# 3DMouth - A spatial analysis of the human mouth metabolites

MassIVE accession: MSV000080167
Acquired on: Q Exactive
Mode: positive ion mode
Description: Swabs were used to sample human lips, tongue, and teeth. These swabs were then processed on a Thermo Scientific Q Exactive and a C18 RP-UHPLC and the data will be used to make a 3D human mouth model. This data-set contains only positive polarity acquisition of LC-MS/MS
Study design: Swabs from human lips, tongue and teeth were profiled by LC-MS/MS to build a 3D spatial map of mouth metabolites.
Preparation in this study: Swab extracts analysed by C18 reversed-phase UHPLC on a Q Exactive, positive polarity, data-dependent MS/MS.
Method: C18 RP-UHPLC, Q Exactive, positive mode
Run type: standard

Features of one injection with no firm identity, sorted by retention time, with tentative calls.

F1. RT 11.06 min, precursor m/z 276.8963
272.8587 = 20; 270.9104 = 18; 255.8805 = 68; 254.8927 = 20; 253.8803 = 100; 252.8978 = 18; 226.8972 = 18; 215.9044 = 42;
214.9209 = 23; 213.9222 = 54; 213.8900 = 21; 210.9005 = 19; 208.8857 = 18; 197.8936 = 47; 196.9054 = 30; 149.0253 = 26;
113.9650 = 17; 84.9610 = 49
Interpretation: Likely inorganic or metal-containing ion.

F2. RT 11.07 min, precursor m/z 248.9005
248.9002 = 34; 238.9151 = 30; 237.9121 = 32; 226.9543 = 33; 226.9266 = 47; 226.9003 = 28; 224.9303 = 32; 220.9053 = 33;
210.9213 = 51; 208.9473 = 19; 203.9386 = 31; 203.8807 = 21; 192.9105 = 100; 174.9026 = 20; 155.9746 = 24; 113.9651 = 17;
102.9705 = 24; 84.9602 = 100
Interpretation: Likely inorganic or metal-containing ion.

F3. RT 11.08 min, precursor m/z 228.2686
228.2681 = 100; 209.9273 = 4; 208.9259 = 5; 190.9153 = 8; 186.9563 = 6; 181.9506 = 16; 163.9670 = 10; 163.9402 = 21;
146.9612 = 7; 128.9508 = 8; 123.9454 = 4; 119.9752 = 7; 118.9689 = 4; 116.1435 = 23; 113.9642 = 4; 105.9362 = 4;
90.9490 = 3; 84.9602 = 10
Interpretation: Best ion formula, uncertain: C15H34N+.

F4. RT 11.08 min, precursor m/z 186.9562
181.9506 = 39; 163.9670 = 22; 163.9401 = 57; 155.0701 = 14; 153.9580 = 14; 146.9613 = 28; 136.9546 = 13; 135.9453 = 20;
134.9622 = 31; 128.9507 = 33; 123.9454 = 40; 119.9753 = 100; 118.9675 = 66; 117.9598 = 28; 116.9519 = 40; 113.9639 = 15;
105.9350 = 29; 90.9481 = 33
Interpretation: Likely inorganic or metal-containing ion.

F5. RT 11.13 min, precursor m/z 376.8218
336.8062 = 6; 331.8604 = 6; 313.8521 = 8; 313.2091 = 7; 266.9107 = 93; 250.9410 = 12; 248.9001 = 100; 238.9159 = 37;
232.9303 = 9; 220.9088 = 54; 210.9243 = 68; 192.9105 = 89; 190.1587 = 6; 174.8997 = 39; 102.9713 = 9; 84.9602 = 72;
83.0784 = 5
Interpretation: Likely inorganic or metal-containing ion.

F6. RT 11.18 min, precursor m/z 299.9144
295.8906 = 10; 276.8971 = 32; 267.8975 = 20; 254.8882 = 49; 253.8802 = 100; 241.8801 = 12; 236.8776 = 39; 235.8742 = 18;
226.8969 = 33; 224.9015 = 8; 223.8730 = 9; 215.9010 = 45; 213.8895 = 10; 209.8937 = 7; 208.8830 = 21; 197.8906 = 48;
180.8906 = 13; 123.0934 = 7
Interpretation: Likely inorganic or metal-containing ion.

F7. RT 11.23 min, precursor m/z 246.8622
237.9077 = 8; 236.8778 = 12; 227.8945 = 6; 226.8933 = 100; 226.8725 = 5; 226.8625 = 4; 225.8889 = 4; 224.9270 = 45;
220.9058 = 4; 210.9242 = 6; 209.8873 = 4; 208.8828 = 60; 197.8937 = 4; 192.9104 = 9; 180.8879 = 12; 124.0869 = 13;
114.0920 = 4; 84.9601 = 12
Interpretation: Likely inorganic or metal-containing ion.

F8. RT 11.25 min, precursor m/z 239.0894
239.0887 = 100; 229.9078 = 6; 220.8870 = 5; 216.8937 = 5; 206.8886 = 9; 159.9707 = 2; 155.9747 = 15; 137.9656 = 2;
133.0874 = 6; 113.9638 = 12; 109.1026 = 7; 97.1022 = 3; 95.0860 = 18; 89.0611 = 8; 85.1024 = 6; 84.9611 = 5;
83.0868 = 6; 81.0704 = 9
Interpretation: Likely inorganic or metal-containing ion. This scan alone may not settle the call.

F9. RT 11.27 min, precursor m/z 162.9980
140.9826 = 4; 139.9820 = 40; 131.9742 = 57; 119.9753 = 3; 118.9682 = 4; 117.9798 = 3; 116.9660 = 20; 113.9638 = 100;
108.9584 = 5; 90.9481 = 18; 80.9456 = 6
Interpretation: Likely inorganic or metal-containing ion.

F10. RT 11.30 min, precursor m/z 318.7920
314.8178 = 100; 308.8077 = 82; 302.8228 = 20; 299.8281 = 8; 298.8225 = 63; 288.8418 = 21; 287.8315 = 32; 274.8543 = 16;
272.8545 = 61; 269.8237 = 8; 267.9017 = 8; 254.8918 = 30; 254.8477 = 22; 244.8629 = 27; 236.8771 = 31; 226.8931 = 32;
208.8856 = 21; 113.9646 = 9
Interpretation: Likely inorganic or metal-containing ion.

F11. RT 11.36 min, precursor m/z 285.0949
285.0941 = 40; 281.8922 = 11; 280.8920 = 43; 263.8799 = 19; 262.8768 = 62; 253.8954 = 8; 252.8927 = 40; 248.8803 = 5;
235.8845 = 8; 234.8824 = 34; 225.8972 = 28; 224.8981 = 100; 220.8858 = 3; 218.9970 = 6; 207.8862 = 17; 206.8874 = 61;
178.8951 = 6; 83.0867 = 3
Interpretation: Likely inorganic or metal-containing ion.

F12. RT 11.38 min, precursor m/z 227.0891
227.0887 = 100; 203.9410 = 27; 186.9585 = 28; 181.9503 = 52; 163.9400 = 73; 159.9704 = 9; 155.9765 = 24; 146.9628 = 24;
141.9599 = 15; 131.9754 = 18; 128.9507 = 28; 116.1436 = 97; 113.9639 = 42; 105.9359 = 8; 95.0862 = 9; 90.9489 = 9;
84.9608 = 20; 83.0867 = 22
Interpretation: Likely inorganic or metal-containing ion. This scan alone may not settle the call.

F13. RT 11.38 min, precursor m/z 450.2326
434.2162 = 11 <C20H34O10+•>; 433.2053 = 60; 390.7340 = 6; 389.7712 = 6; 375.8011 = 6; 314.1541 = 5; 260.0306 = 5; 256.1519 = 5;
248.2018 = 6 <C16H26NO+>; 173.0833 = 34 <C11H11NO+•>; 155.0700 = 100 <C8H11O3+>; 111.8978 = 6; 111.0451 = 12 <C6H7O2+>
Interpretation: [2M+NH4]+ of C10H16O5; best candidate, uncertain: Lactone G (AA-DEG), O=C1CCCCC(=O)OCCOCCO1. Another ion of the same compound would help confirm this.

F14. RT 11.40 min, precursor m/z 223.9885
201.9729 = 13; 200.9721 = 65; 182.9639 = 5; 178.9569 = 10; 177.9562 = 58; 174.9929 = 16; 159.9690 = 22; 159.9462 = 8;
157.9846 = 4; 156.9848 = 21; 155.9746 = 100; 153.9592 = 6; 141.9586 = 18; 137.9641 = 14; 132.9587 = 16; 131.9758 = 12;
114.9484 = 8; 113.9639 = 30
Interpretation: Likely inorganic or metal-containing ion.

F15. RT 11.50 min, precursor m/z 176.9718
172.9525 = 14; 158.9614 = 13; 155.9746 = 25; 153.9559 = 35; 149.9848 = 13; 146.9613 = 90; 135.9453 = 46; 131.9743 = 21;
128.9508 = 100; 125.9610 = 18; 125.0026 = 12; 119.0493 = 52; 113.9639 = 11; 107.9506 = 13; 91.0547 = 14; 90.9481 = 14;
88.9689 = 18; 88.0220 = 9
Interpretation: Likely inorganic or metal-containing ion.

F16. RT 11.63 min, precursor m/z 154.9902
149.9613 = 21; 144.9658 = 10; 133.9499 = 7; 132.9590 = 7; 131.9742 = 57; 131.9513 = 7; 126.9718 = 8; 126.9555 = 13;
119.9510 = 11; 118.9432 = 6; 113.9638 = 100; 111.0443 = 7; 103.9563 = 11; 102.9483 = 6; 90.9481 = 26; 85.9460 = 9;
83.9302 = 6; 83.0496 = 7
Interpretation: Likely inorganic or metal-containing ion.

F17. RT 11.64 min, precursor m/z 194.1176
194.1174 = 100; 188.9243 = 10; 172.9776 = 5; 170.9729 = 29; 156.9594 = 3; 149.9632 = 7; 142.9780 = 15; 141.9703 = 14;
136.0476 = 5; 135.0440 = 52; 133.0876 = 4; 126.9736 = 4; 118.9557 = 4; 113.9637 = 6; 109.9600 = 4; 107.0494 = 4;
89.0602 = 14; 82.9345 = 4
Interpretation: Ion formula C11H16NO2+; adduct and structure open.

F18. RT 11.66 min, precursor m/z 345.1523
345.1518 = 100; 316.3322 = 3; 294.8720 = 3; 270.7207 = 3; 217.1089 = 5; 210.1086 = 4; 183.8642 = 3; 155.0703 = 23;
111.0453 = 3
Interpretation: Ion formula C14H26NaO8+; adduct and structure open. Another ion of the same compound would help confirm this.

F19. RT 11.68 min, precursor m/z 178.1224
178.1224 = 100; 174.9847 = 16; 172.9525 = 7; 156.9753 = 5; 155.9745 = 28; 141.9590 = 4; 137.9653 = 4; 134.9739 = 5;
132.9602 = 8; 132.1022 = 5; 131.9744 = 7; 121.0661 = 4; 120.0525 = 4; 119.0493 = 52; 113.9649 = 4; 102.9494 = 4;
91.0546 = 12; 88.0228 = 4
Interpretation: Best ion formula, uncertain: C11H16NO+.

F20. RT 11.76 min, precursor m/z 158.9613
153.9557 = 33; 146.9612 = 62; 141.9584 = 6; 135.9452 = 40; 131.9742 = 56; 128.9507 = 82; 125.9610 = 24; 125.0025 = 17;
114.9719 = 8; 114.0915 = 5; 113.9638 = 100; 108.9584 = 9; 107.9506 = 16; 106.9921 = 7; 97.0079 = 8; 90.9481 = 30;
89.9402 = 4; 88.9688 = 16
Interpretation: Likely inorganic or metal-containing ion.

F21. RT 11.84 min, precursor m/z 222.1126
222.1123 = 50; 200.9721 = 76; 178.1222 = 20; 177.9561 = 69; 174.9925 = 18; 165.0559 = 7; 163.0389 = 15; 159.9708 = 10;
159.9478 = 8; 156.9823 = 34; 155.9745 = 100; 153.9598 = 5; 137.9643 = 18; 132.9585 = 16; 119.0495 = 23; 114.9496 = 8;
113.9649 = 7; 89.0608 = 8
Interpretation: Ion formula C12H16NO3+; adduct and structure open. This scan alone may not settle the call. Some main peaks are unassigned, so the spectrum may be mixed.

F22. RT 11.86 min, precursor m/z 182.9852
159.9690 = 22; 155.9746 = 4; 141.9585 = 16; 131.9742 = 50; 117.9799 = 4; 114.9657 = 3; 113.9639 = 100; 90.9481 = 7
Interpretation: Likely inorganic or metal-containing ion.

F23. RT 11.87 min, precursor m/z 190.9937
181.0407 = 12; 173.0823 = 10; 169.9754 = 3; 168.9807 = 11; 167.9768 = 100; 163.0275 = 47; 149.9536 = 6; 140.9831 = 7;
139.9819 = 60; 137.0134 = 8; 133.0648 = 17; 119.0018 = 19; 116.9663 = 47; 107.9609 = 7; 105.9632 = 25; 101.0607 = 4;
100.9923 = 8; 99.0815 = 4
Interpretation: Likely inorganic or metal-containing ion.

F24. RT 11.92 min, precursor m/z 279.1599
274.9205 = 4; 256.9123 = 3; 245.1041 = 4; 173.0829 = 12; 155.0721 = 3; 150.0287 = 11; 149.0232 = 100 <C8H5O3+>; 84.9608 = 4
Interpretation: Best ion formula, uncertain: C16H23O4+.
Ranked candidates for C16H22O4 [M+H]+: Diisobutyl phthalate, CC(C)COC(=O)c1ccccc1C(=O)OCC(C)C (13%); Dibutyl phthalate, CCCCOC(=O)c1ccccc1C(=O)OCCCC (4%); something else (83%)

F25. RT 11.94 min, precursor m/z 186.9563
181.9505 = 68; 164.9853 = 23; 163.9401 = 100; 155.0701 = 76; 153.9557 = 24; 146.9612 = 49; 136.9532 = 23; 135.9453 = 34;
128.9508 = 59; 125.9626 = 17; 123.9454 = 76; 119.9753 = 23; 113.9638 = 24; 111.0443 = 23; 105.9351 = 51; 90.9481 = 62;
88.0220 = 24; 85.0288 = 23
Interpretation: Likely inorganic or metal-containing ion.

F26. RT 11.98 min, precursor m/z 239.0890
239.0887 = 100 <C10H16NaO5+ (precursor)>; 218.9319 = 1; 217.9624 = 4; 216.8925 = 1; 200.9200 = 1; 194.9462 = 5; 167.0332 = 1; 155.9755 = 1;
133.0869 = 2 <C6H13O3+>; 123.1180 = 1; 109.1016 = 5 <C8H13+>; 97.1023 = 1 <C7H13+>; 95.0859 = 10 <C7H11+>; 89.0602 = 7 <C4H9O2+>; 85.1019 = 5 <C6H13+>; 84.9606 = 3;
83.0867 = 4 <C6H11+>; 81.0704 = 7 <C6H9+>
Interpretation: Best ion formula, uncertain: C10H16NaO5+.

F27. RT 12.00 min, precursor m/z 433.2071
433.2065 = 32 <C20H33O10+ (precursor)>; 389.1878 = 8; 217.1068 = 15 <C10H17O5+>; 173.0808 = 21 <C8H13O4+>; 156.0735 = 11; 155.0701 = 100 <C8H11O3+>; 129.0561 = 4; 127.0767 = 4;
111.0444 = 17 <C6H7O2+>; 83.0499 = 7 <C5H7O+>
Interpretation: [M+H]+ of C20H32O10; best candidate, uncertain: 1,4,7,14,17,20-hexaoxacyclohexacosane-8,13,21,26-tetrone, O=C1CCCCC(=O)OCCOCCOC(=O)CCCCC(=O)OCCOCCO1.
Ranked candidates for C20H32O10 [M+H]+: 1,4,7,14,17,20-hexaoxacyclohexacosane-8,13,21,26-tetrone, O=C1CCCCC(=O)OCCOCCOC(=O)CCCCC(=O)OCCOCCO1 (66%); something else (34%)
